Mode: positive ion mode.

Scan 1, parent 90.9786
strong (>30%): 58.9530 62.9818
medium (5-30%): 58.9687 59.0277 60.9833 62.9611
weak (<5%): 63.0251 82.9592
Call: Reads as inorganic or metal-containing ion. Confidence 0.80. It comes off at 7.9 min.

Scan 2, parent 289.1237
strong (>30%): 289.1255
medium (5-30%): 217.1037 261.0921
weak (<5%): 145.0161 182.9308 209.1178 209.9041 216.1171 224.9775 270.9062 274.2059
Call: Precursor loses C2H4 to 261.0921. Formula candidates: C17H21O2S+, score 0.18. It comes off at 8.4 min.

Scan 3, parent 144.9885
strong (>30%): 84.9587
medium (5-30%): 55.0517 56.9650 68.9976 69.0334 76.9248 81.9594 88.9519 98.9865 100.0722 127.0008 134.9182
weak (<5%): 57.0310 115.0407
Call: Reads as inorganic or metal-containing ion. Confidence 0.80. It comes off at 8.1 min.

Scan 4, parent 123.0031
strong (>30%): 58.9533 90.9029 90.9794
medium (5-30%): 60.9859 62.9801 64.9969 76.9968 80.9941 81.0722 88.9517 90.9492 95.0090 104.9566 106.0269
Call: Precursor loses CO to 95.0090, CH2O2 to 76.9968. It comes off at 8.2 min.

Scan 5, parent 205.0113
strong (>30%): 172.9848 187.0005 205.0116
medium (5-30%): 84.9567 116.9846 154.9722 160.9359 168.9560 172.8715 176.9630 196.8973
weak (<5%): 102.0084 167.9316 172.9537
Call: Precursor loses H2O to 187.0005, CH4O to 172.9848. It comes off at 8.3 min.

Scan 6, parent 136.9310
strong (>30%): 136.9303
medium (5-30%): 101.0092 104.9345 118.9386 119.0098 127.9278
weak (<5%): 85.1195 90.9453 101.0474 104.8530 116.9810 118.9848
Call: Reads as inorganic or metal-containing ion. This scan alone may not settle the call. Confidence 0.65. It comes off at 8.3 min.

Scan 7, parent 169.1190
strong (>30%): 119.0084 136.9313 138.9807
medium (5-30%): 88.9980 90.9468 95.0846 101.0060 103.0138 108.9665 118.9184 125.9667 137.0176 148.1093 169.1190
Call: Not annotated. It comes off at 8.4 min.

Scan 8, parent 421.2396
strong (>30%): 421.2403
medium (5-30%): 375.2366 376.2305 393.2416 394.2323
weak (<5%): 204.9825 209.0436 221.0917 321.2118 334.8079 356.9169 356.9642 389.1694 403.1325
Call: Tentative composition C19H34N4NaO5+. It comes off at 8.0 min.

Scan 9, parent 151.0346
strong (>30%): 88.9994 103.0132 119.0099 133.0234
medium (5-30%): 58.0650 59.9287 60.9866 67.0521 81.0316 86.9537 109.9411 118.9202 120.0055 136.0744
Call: Precursor loses H2O to 133.0234. It comes off at 7.9 min.

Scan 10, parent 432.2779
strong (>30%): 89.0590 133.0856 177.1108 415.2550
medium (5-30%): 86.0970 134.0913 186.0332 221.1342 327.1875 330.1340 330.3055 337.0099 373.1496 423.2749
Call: Tentative composition C18H42NO10+. Another ion of the same compound would help confirm this. Confidence 0.66. It comes off at 8.0 min.
Fragment ions: 89.0590 C4H9O2+ | 133.0856 C6H13O3+ | 177.1108 C8H17O4+

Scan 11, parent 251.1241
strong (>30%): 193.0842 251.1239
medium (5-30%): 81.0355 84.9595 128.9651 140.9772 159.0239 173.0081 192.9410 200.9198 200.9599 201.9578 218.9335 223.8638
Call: Tentative composition C12H20NaO4+. Much of the strong signal is not assigned to this ion. It comes off at 8.1 min.

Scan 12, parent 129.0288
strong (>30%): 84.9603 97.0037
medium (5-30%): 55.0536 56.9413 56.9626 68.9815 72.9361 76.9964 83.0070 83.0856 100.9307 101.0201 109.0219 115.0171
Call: Precursor loses CH4O to 97.0037. It comes off at 8.0 min.

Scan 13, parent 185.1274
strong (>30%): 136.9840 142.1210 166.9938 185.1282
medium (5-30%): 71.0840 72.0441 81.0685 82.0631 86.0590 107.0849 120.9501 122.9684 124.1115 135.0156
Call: Tentative composition C9H17N2O2+. Much of the strong signal is not assigned to this ion. It comes off at 8.2 min.

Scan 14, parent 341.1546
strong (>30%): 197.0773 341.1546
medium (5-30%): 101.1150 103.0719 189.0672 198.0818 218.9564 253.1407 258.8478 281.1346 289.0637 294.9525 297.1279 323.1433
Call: Precursor loses H2O to 323.1433, C2H4O2 to 281.1346. It comes off at 8.4 min.

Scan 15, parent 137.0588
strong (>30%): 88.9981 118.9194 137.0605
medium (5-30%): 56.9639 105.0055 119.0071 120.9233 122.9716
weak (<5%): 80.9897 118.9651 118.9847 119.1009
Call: Tentative composition C8H9O2+. Much of the strong signal is not assigned to this ion. It comes off at 7.9 min.

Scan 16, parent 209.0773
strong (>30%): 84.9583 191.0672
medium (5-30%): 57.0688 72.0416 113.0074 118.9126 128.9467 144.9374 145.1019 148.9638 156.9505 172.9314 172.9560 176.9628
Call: Tentative composition C9H14NaO4+. The call may need more than this one scan. Confidence 0.63. It comes off at 8.1 min.
Fragment ions: 57.0688 C4H9+ | 191.0672 C9H12NaO3+ (loss of H2O)

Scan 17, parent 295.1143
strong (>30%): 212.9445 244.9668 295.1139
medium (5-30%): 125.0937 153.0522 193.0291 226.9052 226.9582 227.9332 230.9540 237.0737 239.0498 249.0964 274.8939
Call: Tentative composition C13H20NaO6+. The call may need more than this one scan. Much of the strong signal is not assigned to this ion. It comes off at 8.2 min.

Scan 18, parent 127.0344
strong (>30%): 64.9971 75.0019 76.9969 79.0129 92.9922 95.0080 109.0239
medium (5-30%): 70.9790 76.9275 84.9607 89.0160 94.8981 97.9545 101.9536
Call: Likely magnesium adduct ion: MgC3H7N2O2+. Confidence 0.71. It comes off at 7.9 min.

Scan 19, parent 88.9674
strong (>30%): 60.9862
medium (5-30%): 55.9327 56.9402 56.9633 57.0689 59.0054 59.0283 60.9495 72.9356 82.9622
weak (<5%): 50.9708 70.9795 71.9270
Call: Reads as inorganic or metal-containing ion. Confidence 0.80. It comes off at 8.2 min.

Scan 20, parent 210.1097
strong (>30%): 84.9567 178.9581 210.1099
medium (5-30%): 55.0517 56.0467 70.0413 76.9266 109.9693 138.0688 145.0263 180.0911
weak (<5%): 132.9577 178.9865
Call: Ion formula C9H17NNaO3+; adduct and structure open. Another ion of the same compound would help confirm this. It comes off at 8.5 min.

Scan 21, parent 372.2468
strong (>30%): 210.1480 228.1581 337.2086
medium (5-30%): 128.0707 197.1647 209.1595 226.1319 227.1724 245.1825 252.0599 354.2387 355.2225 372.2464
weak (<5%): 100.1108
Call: Ion C18H34N3O5+, likely [M+H]+ of C18H33N3O5; structure open. Confidence 0.78. It comes off at 8.1 min.
Fragment ions: 100.1108 C6H14N+ | 128.0707 C6H10NO2+ | 197.1647 C11H21N2O+ | 210.1480 C12H20NO2+ | 228.1581 C12H22NO3+ | 337.2086 C18H29N2O4+ (loss of H2O + NH3) | 354.2387 C18H32N3O4+ (loss of H2O) | 355.2225 C18H31N2O5+ (loss of NH3) | 372.2464 C18H34N3O5+ (precursor)

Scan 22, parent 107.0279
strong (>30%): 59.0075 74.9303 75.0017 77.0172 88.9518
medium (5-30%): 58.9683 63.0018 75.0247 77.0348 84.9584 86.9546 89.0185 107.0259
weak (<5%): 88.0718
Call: Precursor loses CH2O to 77.0172, CH4O to 75.0017. It comes off at 8.2 min.

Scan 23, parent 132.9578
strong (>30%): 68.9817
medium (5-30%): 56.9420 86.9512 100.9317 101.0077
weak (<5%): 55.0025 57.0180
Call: Reads as inorganic or metal-containing ion. Confidence 0.80. It comes off at 8.3 min.

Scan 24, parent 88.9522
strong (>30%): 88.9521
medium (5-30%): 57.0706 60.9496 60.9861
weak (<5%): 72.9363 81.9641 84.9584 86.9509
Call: Reads as inorganic or metal-containing ion. This scan alone may not settle the call. Confidence 0.74. It comes off at 8.0 min.

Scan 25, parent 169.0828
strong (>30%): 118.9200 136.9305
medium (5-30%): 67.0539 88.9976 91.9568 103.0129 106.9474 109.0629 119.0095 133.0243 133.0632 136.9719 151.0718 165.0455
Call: Tentative composition C7H14NaO3+. Much of the strong signal is not assigned to this ion. It comes off at 8.1 min.

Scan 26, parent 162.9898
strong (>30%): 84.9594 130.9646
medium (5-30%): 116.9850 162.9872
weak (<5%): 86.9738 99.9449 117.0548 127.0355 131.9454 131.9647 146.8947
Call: Reads as inorganic or metal-containing ion. Confidence 0.80. It comes off at 7.9 min.

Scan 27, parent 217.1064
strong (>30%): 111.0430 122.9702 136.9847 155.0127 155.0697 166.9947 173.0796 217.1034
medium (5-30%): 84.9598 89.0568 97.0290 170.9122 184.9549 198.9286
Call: Tentative composition C10H17O5+. The call may need more than this one scan. Much of the strong signal is not assigned to this ion. It comes off at 8.3 min.

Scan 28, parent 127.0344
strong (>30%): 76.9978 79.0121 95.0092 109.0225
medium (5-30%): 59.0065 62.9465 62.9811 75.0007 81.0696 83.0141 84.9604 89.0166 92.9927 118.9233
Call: Likely magnesium adduct ion: MgC3H7N2O2+. Confidence 0.71. It comes off at 8.4 min.

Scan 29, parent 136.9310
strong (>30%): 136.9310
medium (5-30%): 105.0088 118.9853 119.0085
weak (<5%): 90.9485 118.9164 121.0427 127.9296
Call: Reads as inorganic or metal-containing ion. This scan alone may not settle the call. Confidence 0.68. It comes off at 7.8 min.

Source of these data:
Organism or sample type: Mus musculus
Instrument: 6545 Q-TOF LC/MS
Sample metadata: latitude and longitude as deposited: 40.00 N, 83.02 W; material: bronchoalveolar lavage fluid; treatment: sham (no EV treatment); health: ARDS model; extract: chloroform-methanol-water (1:3:1)
Dataset: Metadata upload MSV000089900 -GNPS - Untargeted metabolomics of mice BALF (treatment of ARDS with engineered EVs) (POSITIVE mode)
